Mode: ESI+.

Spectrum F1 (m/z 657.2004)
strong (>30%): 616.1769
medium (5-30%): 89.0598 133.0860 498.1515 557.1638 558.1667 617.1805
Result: Small ions: 133.0860 C6H13O3+, 89.0598 C4H9O2+. RT 5.5 min.

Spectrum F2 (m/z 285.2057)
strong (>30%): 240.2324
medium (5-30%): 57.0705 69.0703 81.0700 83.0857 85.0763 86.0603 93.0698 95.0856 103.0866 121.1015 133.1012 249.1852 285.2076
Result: Ion formula probably C16H29O4+. (p = 0.52). RT 5.6 min.
Peaks: 285.2076: C16H29O4+ precursor; 249.1852: C16H25O2+ loss of 2 H2O; 133.1012: C10H13+; 121.1015: C9H13+; 95.0856: C7H11+; 93.0698: C7H9+; 83.0857: C6H11+; 81.0700: C6H9+; 69.0703: C5H9+; 57.0705: C4H9+

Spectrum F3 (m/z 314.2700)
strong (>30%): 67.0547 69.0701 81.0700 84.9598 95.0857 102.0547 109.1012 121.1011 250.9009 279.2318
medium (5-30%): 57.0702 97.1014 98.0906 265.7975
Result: Small ions: 109.1012 C8H13+, 102.0547 C4H8NO2+, 97.1014 C7H13+, 95.0857 C7H11+, 81.0700 C6H9+, 69.0701 C5H9+, 67.0547 C5H7+, 57.0702 C4H9+. RT 5.6 min.

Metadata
Organism: Mus musculus
Acquired on: Q Exactive
Material: serum
Treatment: sleep deprivation
Strain: C57BL/6N
Extract: methanol-water (4:1)
Method: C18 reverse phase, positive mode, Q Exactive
Title: ONR Primary - plasma
Tags: sleep, GNPS, plasma, metabolomics
